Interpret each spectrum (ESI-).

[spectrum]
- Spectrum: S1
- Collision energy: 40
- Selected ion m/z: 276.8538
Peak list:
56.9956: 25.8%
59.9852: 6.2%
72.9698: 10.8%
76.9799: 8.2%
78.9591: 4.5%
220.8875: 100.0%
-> Reads as inorganic or metal-containing ion. Estimated probability 0.80. Observed at 987 s.

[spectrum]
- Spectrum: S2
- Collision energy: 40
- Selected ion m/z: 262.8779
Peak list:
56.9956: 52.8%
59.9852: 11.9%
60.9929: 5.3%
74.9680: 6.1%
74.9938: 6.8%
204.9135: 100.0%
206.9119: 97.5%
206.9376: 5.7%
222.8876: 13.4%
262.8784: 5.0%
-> Reads as inorganic or metal-containing ion. Estimated probability 0.80. Observed at 987 s.

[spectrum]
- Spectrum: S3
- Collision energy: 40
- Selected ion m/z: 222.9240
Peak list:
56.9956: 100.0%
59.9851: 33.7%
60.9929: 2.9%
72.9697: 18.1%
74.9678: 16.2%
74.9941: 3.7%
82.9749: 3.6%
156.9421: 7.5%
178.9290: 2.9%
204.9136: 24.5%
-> Reads as inorganic or metal-containing ion. Estimated probability 0.80. The spectrum may be mixed. Observed at 987 s.

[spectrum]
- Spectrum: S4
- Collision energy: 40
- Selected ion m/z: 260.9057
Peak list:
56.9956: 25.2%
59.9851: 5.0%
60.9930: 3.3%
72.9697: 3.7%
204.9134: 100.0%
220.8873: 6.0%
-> Reads as inorganic or metal-containing ion. Estimated probability 0.80. The spectrum may be mixed. Observed at 988 s.

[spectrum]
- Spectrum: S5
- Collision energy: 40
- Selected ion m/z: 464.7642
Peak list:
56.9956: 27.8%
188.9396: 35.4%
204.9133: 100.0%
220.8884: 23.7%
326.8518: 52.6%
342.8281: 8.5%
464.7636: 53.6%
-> Reads as inorganic or metal-containing ion. Estimated probability 0.80. Observed at 989 s.

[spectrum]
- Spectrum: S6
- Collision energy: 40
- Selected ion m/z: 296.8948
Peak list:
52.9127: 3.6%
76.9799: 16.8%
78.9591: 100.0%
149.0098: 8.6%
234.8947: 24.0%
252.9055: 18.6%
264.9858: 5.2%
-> Reads as inorganic or metal-containing ion. Estimated probability 0.80. Observed at 989 s.

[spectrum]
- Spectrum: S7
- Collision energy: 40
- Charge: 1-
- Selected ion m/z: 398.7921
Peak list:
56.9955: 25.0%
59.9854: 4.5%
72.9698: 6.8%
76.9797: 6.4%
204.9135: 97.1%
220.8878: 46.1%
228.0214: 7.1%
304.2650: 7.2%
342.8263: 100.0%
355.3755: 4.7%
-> Reads as inorganic or metal-containing ion. Estimated probability 0.80. Observed at 989 s.

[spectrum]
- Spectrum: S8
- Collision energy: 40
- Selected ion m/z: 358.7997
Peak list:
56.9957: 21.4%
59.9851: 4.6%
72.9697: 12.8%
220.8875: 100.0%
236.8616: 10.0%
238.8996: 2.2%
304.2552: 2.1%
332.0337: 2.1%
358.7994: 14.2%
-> Reads as inorganic or metal-containing ion. Estimated probability 0.80. Observed at 990 s.

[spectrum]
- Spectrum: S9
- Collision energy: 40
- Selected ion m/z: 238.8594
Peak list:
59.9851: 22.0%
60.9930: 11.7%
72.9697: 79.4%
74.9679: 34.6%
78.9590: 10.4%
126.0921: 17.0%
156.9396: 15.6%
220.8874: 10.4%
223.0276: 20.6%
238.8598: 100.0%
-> Reads as inorganic or metal-containing ion. Estimated probability 0.80. Observed at 990 s.

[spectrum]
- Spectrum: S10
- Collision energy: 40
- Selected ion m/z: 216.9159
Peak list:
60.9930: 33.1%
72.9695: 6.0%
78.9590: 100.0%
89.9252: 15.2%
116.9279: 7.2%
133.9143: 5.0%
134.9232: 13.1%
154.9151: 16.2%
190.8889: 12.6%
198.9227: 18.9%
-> Reads as inorganic or metal-containing ion. Estimated probability 0.80. The spectrum may be mixed. Observed at 990 s.

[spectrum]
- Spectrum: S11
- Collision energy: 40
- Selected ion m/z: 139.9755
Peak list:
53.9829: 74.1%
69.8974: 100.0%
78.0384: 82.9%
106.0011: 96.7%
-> Best ion formula, uncertain: CH3NO5P-. Some main peaks are unassigned, so the spectrum may be mixed. Observed at 993 s.

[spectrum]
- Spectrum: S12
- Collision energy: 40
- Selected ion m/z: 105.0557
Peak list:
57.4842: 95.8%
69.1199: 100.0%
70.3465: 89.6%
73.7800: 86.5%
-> Best ion formula, uncertain: C4H9O3-. Another ion of the same compound would help confirm this. Some main peaks are unassigned, so the spectrum may be mixed. Observed at 993 s.

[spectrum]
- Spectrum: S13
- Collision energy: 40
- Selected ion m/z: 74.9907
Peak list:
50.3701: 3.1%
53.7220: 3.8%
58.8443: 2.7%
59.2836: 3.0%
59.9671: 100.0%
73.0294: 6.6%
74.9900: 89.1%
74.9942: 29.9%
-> Ion C2H3OS-, likely [M-H]- of C2H4OS; structure open. Estimated probability 0.88. The spectrum may be mixed. Observed at 996 s.
Chance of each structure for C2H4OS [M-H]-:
Thioacetic acid, CC(=O)S, p=49%
not listed, p=51%

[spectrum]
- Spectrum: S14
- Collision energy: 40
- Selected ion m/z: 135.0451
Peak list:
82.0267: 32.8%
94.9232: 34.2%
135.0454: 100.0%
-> Composition C8H7O2-; not identified further. A better scan would help confirm this. The spectrum may be mixed. Observed at 997 s.

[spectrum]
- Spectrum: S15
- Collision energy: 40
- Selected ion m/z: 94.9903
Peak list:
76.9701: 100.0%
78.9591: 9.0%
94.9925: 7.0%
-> Best ion formula, uncertain: CH4O3P-. Some main peaks are unassigned, so the spectrum may be mixed. The spectrum may be mixed. Observed at 997 s.

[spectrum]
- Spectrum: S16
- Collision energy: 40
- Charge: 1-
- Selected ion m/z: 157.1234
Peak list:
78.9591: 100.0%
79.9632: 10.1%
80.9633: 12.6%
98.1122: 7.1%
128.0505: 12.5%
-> Best ion formula, uncertain: C9H17O2-. Some main peaks are unassigned, so the spectrum may be mixed. The spectrum may be mixed. Observed at 1002 s.

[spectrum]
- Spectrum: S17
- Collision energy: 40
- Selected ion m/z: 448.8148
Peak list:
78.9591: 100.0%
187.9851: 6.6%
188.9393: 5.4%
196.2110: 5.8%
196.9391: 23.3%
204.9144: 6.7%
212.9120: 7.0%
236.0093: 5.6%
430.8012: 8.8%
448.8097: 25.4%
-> Reads as inorganic or metal-containing ion. Estimated probability 0.80. Observed at 1002 s.

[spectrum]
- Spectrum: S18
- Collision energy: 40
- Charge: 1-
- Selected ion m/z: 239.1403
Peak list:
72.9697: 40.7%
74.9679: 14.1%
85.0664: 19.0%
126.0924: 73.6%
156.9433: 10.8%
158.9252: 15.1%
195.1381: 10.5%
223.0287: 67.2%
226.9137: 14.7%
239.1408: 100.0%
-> Best ion formula, uncertain: C12H19N2O3-. The spectrum may be mixed. Observed at 1004 s.

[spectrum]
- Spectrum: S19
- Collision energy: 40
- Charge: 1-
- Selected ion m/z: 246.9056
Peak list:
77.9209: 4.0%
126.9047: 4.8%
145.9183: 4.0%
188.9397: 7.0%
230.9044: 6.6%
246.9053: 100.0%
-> Reads as inorganic or metal-containing ion. Estimated probability 0.65. Observed at 1006 s.

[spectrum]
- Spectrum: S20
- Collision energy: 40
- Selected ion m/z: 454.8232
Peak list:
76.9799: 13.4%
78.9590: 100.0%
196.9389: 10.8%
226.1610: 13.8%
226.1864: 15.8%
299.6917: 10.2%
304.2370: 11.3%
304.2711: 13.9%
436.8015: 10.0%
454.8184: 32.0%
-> Reads as inorganic or metal-containing ion. Estimated probability 0.65. Observed at 1011 s.

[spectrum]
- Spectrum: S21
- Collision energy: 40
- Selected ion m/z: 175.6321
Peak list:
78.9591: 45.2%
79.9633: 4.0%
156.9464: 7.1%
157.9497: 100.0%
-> Reads as inorganic or metal-containing ion. Estimated probability 0.80. The spectrum may be mixed. Observed at 1014 s.

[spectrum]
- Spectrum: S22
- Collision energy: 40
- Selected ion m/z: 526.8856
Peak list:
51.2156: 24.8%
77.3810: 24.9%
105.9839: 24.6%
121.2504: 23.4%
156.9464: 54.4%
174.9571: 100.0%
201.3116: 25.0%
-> Reads as inorganic or metal-containing ion. A better scan would help confirm this. Estimated probability 0.78. Observed at 1014 s.

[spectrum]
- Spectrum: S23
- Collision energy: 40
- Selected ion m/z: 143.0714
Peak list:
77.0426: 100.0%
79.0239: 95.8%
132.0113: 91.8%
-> Best ion formula, uncertain: C7H11O3-. The spectrum may be mixed. Observed at 1015 s.

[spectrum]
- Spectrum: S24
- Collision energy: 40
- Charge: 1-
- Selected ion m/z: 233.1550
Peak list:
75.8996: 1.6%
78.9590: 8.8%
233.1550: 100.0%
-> Best ion formula, uncertain: C15H21O2-. A better scan would help confirm this. Observed at 1016 s.

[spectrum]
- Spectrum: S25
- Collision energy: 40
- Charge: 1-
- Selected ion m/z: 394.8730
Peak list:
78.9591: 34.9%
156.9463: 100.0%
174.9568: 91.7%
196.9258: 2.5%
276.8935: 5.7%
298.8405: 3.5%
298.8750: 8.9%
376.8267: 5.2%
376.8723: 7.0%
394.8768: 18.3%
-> Reads as inorganic or metal-containing ion. Estimated probability 0.80. The spectrum may be mixed. Observed at 1016 s.

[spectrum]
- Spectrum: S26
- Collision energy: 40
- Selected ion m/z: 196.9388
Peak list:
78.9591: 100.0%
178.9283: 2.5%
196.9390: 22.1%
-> Reads as inorganic or metal-containing ion. Estimated probability 0.80. Observed at 1016 s.

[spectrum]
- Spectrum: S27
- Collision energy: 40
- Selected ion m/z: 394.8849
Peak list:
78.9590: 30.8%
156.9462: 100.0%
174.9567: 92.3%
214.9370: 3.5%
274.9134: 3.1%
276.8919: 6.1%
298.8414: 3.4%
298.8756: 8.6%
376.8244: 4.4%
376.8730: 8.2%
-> Reads as inorganic or metal-containing ion. Estimated probability 0.80. Observed at 1017 s.

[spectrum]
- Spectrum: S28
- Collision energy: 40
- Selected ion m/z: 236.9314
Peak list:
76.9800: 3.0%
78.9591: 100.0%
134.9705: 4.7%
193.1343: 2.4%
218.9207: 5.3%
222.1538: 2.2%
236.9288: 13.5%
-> Reads as inorganic or metal-containing ion. Estimated probability 0.80. The spectrum may be mixed. Observed at 1018 s.

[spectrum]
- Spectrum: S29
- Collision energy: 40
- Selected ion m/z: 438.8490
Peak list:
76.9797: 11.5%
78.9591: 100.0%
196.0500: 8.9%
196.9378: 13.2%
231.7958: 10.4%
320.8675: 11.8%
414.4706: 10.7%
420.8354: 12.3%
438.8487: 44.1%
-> Reads as inorganic or metal-containing ion. Estimated probability 0.80. Observed at 1019 s.

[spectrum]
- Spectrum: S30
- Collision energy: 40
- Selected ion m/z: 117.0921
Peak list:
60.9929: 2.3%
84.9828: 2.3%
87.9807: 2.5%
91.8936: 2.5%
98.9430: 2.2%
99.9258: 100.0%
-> Best ion formula, uncertain: C6H13O2-. The spectrum may be mixed. Observed at 1019 s.

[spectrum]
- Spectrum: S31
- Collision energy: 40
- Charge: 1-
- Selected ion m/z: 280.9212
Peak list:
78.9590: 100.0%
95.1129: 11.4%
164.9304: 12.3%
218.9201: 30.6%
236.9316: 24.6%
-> Reads as inorganic or metal-containing ion. Estimated probability 0.80. Observed at 1019 s.

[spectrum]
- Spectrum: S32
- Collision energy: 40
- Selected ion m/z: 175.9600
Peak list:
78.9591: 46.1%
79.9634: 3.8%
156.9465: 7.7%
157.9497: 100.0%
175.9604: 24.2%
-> Composition CH5O6P2-; not identified further. The selected precursor is its M+1 isotope peak. Observed at 1022 s.

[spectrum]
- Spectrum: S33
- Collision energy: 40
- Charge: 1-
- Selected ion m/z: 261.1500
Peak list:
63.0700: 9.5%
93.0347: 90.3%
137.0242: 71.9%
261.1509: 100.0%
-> [M-H]- of C16H22O3, probably Homosalate, CC1CC(OC(=O)c2ccccc2O)CC(C)(C)C1. Estimated probability 0.76. Observed at 1022 s.
Peak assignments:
m/z 261.1509 C16H21O3- (precursor)
m/z 137.0242 C7H5O3- from *OC(=O)c1ccccc1O
m/z 93.0347 C6H5O- from *c1ccccc1O
Chance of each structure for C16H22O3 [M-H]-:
Homosalate, CC1CC(OC(=O)c2ccccc2O)CC(C)(C)C1, p=76%
not listed, p=24%

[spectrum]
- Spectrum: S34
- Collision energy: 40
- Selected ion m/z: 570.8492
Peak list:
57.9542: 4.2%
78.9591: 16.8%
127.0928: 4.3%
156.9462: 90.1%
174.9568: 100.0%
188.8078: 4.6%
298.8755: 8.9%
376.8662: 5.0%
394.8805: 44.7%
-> Reads as inorganic or metal-containing ion. Estimated probability 0.80. Observed at 1023 s.

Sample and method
Mass spectrometer: Thermo Q Exactive HF-X Orbitrap
Method: negative ion data-dependent MS/MS
Run type: pooled QC
This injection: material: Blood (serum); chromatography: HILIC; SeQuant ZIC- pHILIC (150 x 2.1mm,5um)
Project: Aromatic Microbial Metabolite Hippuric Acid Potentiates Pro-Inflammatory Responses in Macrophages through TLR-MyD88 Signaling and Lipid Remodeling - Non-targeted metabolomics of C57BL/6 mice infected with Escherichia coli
